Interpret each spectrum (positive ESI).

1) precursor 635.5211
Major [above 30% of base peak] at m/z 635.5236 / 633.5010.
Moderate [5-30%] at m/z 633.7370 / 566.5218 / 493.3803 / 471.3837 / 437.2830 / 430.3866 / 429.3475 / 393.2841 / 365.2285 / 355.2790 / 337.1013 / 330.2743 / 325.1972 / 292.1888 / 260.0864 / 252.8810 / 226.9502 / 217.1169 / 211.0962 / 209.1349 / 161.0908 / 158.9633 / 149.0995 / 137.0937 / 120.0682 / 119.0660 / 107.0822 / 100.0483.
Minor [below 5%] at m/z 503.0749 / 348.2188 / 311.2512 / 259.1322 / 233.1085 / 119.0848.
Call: By mass alone: 161.0908 C6H13N2O3+, 119.0848 C9H11+. Elutes at 11.4 min.

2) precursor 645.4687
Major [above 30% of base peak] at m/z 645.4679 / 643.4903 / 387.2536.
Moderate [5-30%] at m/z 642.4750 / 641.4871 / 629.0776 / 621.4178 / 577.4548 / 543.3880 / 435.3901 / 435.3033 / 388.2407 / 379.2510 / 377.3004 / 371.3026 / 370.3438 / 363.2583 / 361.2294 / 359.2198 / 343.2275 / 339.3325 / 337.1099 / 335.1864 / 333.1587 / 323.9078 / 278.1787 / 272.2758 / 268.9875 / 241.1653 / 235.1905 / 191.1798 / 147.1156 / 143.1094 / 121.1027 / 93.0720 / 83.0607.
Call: By mass alone: 147.1156 C11H15+, 83.0607 C4H7N2+. Elutes at 11.4 min.

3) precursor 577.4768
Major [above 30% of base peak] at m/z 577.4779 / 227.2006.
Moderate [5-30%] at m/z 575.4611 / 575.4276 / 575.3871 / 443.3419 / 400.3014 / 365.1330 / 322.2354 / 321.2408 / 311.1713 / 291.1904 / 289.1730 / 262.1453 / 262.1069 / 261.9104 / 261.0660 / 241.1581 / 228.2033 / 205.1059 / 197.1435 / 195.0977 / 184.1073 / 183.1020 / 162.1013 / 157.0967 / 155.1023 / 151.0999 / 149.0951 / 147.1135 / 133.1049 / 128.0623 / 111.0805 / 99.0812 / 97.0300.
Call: Ranked ion formulas (unconfirmed): C31H65N2O7+ (score 0.15, explains 58%). By mass alone: 162.1013 C9H12N3+, 157.0967 C7H13N2O2+, 111.0805 C7H11O+. Elutes at 11.5 min.

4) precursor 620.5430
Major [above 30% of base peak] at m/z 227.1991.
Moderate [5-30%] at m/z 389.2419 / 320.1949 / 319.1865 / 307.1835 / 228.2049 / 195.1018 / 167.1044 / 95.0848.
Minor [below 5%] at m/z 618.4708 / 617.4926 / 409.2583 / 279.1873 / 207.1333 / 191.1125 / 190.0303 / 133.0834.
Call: [M+NH4]+ of C35H70O7; a weak lead is CCCCCCCCCCCCCOCCOCCOCCOCCOCCOC(=O)CCCCCCCCCCC or something close to it. A better scan would help confirm this. Estimated probability 0.54. Elutes at 11.5 min.
Assigned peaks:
- 227.1991: C14H27O2+
- 195.1018: C11H15O3+
- 95.0848: C7H11+
Possible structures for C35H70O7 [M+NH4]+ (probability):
- CCCCCCCCCCCCCOCCOCCOCCOCCOCCOC(=O)CCCCCCCCCCC 0.54
- not listed 0.46

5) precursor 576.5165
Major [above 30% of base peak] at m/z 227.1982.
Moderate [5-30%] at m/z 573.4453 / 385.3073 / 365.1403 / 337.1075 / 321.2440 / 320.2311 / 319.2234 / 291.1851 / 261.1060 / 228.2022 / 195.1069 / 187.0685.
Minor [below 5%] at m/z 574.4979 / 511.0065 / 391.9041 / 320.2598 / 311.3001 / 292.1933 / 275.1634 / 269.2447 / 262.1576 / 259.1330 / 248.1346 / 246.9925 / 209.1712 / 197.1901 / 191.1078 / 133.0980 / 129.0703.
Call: The ion is C33H70NO6+. A better scan would help confirm this. Much of the strong signal is not assigned to this ion. Elutes at 11.5 min.

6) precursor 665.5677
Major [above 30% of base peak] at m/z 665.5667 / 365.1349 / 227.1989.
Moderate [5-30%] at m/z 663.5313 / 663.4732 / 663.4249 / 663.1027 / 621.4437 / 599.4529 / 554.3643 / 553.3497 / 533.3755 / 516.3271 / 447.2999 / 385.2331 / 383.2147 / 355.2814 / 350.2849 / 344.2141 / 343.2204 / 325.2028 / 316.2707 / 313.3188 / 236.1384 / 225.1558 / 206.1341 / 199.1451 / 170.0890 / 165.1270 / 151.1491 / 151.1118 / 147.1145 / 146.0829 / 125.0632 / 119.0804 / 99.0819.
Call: By mass alone: 165.1270 C11H17O+, 151.1118 C10H15O+, 119.0804 C4H11N2O2+. Elutes at 11.7 min.

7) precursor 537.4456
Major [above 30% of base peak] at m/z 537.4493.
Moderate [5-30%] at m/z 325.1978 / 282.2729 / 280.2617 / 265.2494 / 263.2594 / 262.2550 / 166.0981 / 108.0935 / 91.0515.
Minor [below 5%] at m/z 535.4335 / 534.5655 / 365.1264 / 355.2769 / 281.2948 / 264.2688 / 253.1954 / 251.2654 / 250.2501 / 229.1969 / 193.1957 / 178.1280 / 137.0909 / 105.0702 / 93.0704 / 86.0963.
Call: By mass alone: 105.0702 C8H9+, 93.0704 C7H9+, 86.0963 C5H12N+. Commonly read as 86.0963 (leucine or isoleucine immonium), though other structures fit. Elutes at 11.7 min.

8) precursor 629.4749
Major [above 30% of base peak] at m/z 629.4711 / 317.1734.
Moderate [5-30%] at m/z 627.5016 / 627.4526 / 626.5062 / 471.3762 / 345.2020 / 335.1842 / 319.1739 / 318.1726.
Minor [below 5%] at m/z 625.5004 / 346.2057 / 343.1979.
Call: Tentative composition C39H65O6+. A better scan would help confirm this. Estimated probability 0.81. Elutes at 11.7 min.
Assigned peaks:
- 629.4711: C39H65O6+ precursor
- 335.1842: C19H27O5+
- 317.1734: C19H25O4+

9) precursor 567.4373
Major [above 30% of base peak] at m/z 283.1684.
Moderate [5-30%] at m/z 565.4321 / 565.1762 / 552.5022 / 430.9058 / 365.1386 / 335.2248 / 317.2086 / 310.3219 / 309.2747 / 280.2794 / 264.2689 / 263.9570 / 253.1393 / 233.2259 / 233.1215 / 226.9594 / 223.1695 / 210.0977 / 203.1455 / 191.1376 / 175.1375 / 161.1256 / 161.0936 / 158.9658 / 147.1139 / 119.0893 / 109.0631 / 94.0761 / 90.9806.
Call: Tentative composition C37H59O4+. A better scan would help confirm this. Estimated probability 0.81. Elutes at 11.7 min.
Assigned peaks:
- 317.2086: C20H29O3+
- 283.1684: C19H23O2+
- 233.2259: C17H29+
- 223.1695: C14H23O2+
Possible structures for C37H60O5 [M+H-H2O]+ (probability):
- Hericene C, CCCCCCCCCCCCCCCCCC(=O)OCc1cc(OC)c(CC=C(C)CCC=C(C)C)c(O)c1C=O 0.15
- not listed 0.85

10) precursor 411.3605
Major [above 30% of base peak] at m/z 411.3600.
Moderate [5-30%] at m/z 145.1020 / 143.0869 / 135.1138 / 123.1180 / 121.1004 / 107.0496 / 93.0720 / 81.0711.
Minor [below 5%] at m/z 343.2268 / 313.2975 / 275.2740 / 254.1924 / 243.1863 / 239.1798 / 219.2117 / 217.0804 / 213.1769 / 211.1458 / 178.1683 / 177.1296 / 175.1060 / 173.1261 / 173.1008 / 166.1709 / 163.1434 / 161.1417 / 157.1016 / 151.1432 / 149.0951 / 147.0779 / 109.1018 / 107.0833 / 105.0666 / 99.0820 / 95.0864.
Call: Tentative composition C29H47O+. Elutes at 11.8 min.

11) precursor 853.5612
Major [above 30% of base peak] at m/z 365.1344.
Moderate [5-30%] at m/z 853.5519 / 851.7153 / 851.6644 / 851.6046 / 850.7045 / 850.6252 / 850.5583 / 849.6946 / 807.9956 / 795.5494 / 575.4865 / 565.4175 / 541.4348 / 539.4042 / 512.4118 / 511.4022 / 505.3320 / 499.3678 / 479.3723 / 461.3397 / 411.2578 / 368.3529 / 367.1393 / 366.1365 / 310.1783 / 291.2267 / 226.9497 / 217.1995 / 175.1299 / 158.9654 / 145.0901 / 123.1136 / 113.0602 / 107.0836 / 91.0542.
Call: By mass alone: 113.0602 C6H9O2+, 91.0542 C7H7+. Elutes at 11.8 min.

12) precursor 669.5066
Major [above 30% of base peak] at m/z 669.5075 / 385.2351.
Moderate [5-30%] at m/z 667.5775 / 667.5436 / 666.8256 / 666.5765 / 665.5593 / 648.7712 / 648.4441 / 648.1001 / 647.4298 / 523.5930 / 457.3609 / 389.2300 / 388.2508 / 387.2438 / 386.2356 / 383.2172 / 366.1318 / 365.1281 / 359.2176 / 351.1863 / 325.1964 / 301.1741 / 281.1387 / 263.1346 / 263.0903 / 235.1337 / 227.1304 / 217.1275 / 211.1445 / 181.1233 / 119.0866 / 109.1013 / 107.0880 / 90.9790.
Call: Tentative composition C42H69O6+. A better scan would help confirm this. Elutes at 11.9 min.

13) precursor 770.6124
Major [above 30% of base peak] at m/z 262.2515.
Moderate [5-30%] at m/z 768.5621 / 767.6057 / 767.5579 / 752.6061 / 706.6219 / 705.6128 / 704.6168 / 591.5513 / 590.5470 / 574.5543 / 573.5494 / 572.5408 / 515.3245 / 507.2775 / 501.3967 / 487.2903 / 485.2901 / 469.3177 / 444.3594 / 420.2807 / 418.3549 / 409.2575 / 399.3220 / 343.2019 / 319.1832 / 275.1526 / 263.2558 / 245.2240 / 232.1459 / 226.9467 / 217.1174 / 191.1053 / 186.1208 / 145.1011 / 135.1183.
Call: Ion C44H84NO9+, likely [M+H]+ of C44H83NO9; structure open. Estimated probability 0.83. Elutes at 11.9 min.
Assigned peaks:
- 590.5470: C38H72NO3+
- 574.5543: C38H72NO2+
- 572.5408: C38H70NO2+
- 487.2903: C25H43O9+
- 409.2575: C23H37O6+
- 262.2515: C18H32N+
- 191.1053: C12H15O2+
- 145.1011: C11H13+

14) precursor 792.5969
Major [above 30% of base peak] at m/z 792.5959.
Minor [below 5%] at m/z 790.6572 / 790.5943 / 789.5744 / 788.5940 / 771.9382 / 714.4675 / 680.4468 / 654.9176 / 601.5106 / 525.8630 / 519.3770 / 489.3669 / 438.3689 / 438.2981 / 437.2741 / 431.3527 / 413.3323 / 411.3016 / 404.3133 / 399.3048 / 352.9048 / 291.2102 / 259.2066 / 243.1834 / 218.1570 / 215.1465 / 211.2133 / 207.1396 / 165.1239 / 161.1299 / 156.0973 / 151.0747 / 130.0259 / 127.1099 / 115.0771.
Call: Tentative composition C44H83NNaO9+. This ion alone may not settle the call. Elutes at 11.9 min.

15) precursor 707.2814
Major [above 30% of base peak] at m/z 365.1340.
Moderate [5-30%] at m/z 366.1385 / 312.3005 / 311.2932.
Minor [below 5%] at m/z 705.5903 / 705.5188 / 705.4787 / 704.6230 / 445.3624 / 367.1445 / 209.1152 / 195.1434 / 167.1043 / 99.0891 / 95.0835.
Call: Tentative composition C40H44NaO10+. A better scan would help confirm this. Estimated probability 0.69. Elutes at 11.9 min.
Assigned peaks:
- 365.1340: C20H22NaO5+
- 167.1043: C8H16NaO2+

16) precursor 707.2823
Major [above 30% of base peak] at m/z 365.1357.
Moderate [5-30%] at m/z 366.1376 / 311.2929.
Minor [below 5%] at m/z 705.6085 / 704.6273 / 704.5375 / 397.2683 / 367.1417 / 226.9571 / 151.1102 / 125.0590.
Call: Tentative composition C40H44NaO10+. A better scan would help confirm this. Estimated probability 0.70. Elutes at 12.1 min.

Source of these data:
Source: Homo sapiens
Instrument: maXis
Study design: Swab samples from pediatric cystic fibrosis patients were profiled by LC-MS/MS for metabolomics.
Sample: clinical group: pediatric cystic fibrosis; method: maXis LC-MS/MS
Project: Pediatric CF samples
